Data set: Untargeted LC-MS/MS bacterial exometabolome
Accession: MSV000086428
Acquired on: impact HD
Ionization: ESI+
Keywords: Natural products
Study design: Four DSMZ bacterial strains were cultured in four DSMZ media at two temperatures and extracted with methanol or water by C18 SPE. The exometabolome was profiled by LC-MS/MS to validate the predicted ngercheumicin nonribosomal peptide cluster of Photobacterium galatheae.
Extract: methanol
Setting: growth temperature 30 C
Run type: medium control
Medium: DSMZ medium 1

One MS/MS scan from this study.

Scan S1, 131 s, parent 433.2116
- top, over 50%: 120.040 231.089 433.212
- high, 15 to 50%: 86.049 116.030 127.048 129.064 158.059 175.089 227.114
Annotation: Not annotated.
